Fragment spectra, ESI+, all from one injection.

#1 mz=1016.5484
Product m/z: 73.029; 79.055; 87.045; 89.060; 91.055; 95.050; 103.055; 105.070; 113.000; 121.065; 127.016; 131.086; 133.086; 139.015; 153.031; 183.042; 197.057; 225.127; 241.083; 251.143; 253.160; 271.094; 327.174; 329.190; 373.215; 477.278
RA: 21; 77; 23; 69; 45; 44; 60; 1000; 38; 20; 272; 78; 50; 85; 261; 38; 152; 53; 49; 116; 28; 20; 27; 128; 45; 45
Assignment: By mass alone: 131.086 C10H11+, 105.070 C8H9+, 103.055 C8H7+, 89.060 C4H9O2+, 79.055 C6H7+. Formula: undetermined. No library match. Energy setting: 27.5.

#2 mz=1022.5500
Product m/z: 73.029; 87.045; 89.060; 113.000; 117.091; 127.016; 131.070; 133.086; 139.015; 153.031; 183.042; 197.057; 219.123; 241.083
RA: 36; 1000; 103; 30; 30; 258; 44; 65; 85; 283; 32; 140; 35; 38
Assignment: By mass alone: 133.086 C6H13O3+, 89.060 C4H9O2+, 87.045 C4H7O2+. Formula: undetermined. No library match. Energy setting: 27.5.

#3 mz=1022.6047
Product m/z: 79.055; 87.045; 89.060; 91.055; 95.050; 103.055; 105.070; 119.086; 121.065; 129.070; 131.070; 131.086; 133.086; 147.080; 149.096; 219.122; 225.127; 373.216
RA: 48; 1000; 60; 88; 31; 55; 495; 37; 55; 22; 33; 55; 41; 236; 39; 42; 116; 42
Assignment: By mass alone: 131.086 C10H11+, 121.065 C8H9O+, 105.070 C8H9+, 103.055 C8H7+, 91.055 C7H7+, 89.060 C4H9O2+, 87.045 C4H7O2+. Formula: undetermined. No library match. Energy setting: 27.5.

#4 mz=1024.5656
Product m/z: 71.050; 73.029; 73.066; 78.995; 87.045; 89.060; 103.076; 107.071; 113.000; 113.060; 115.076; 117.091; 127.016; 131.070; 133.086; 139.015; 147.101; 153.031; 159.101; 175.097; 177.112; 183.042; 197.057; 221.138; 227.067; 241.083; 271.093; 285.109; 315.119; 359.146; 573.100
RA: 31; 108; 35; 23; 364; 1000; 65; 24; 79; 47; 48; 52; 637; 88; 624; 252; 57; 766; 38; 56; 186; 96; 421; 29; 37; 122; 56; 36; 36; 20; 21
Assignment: By mass alone: 147.101 C7H15O3+, 133.086 C6H13O3+, 131.070 C6H11O3+, 117.091 C6H13O2+, 103.076 C5H11O2+, 89.060 C4H9O2+, 87.045 C4H7O2+. Formula: undetermined. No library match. Energy setting: 27.5.

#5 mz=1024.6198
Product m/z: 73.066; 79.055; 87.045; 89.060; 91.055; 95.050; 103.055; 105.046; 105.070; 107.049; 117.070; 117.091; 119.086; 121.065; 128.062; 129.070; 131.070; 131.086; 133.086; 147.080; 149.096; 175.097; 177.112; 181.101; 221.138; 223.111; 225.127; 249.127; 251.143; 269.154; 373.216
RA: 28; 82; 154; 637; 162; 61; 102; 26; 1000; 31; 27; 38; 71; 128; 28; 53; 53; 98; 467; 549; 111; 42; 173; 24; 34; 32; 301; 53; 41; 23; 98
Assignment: By mass alone: 149.096 C10H13O+, 133.086 C6H13O3+, 131.086 C10H11+, 131.070 C6H11O3+, 129.070 C10H9+, 121.065 C8H9O+, 119.086 C9H11+, 105.070 C8H9+, 103.055 C8H7+, 95.050 C6H7O+, 91.055 C7H7+, 89.060 C4H9O2+, 87.045 C4H7O2+, 79.055 C6H7+. Formula: undetermined. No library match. Energy setting: 27.5.

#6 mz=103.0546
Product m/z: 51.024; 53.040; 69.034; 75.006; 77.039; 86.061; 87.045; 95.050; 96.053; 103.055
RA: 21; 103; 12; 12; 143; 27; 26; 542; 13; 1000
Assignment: The ion is C8H7+. Energy setting: 27.5.

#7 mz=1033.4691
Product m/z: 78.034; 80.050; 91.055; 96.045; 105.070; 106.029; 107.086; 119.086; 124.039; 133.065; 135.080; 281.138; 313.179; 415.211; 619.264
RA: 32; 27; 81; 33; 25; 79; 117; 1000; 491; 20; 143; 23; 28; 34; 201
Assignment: By mass alone: 135.080 C9H11O+, 124.039 C6H6NO2+, 119.086 C9H11+, 107.086 C8H11+, 91.055 C7H7+. Formula: undetermined. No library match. Energy setting: 27.5.

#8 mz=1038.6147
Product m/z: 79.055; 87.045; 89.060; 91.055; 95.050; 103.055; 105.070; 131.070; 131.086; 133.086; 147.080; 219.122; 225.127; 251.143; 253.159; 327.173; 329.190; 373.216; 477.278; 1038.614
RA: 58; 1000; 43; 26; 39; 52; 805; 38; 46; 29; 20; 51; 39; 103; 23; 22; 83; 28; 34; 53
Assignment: By mass alone: 105.070 C8H9+, 103.055 C8H7+, 87.045 C4H7O2+, 79.055 C6H7+. Formula: undetermined. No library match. Energy setting: 27.5.

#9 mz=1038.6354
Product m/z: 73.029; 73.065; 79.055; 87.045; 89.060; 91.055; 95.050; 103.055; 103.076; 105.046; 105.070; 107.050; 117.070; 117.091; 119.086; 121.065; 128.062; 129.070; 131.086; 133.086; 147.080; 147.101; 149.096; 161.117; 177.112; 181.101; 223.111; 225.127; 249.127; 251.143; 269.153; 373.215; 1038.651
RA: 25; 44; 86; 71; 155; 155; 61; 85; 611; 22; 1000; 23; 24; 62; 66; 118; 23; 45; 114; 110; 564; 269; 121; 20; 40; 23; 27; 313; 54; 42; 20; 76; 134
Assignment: By mass alone: 149.096 C10H13O+, 133.086 C6H13O3+, 131.086 C10H11+, 121.065 C8H9O+, 119.086 C9H11+, 117.091 C6H13O2+, 105.070 C8H9+, 103.076 C5H11O2+, 103.055 C8H7+, 95.050 C6H7O+, 91.055 C7H7+, 89.060 C4H9O2+, 87.045 C4H7O2+, 79.055 C6H7+. Formula: undetermined. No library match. Energy setting: 27.5.

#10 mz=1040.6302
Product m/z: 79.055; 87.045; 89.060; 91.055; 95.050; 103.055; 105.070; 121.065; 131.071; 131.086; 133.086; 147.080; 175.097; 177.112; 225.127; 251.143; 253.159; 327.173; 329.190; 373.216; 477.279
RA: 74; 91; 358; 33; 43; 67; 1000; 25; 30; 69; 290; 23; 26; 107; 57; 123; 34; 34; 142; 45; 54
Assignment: By mass alone: 133.086 C6H13O3+, 131.086 C10H11+, 105.070 C8H9+, 103.055 C8H7+, 89.060 C4H9O2+, 87.045 C4H7O2+, 79.055 C6H7+. Formula: undetermined. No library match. Energy setting: 27.5.

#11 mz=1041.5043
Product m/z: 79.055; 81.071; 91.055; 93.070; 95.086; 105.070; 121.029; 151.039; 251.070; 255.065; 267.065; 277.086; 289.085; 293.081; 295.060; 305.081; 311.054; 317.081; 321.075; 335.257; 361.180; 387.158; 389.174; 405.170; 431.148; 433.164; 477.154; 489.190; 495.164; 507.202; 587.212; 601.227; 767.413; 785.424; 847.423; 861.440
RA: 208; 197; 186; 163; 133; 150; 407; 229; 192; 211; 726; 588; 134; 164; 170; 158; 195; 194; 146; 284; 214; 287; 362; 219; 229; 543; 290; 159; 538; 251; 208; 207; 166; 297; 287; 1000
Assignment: Precursor loses C6H12O6 to 861.440. By mass alone: 105.070 C8H9+, 95.086 C7H11+, 93.070 C7H9+, 91.055 C7H7+, 81.071 C6H9+, 79.055 C6H7+. Formula: undetermined. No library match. Energy setting: 27.5.

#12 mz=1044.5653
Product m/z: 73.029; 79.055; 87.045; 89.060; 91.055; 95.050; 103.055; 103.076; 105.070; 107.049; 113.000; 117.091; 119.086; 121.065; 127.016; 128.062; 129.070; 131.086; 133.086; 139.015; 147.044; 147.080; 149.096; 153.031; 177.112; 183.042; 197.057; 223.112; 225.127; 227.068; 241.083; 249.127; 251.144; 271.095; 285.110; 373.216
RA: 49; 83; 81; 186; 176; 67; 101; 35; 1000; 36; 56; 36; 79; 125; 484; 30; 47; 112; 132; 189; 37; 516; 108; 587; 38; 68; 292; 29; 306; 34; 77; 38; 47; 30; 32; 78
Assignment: By mass alone: 149.096 C10H13O+, 133.086 C6H13O3+, 131.086 C10H11+, 121.065 C8H9O+, 119.086 C9H11+, 105.070 C8H9+, 103.055 C8H7+, 95.050 C6H7O+, 91.055 C7H7+, 89.060 C4H9O2+, 87.045 C4H7O2+, 79.055 C6H7+. Formula: undetermined. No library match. Energy setting: 27.5.

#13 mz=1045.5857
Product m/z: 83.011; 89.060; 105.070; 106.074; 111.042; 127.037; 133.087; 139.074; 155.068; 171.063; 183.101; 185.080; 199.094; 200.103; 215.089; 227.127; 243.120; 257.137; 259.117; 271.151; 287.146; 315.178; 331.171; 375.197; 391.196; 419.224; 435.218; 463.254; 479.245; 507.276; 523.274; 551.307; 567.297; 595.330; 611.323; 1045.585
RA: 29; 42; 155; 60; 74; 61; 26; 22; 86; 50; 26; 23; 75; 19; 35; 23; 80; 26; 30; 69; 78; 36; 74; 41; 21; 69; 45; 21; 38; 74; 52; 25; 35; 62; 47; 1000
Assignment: By mass alone: 133.087 C6H13O3+, 105.070 C8H9+, 89.060 C4H9O2+. Formula: undetermined. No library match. Energy setting: 27.5.

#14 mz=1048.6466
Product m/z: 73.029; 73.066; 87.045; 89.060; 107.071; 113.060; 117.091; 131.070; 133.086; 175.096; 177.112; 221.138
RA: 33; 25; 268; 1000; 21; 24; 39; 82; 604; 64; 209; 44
ann: -; -; C4H7O2+; C4H9O2+; -; -; -; C6H11O3+; C6H13O3+; C8H15O4+; C8H17O4+; C10H21O5+
Assignment: Tentatively OCCOCCOCCOCCOCCOCCOCCOCCOCCOCCOCCOCCOCCOCCOCCOCCOCCOCCOCCOCCOCCOCCOCCO (C46H94O24, [M+NH4]+). Energy setting: 27.5.
Possible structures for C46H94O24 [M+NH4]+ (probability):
- OCCOCCOCCOCCOCCOCCOCCOCCOCCOCCOCCOCCOCCOCCOCCOCCOCCOCCOCCOCCOCCOCCOCCO (67%)
- none of these (33%)

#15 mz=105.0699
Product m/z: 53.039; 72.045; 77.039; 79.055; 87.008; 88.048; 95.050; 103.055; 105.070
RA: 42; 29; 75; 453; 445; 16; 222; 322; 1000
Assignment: Ion formula probably C8H9+. This spectrum alone may not be enough to confirm it. Energy setting: 27.5.

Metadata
Study organism: Scutellaria barbata
Mass spectrometer: Q Exactive
Data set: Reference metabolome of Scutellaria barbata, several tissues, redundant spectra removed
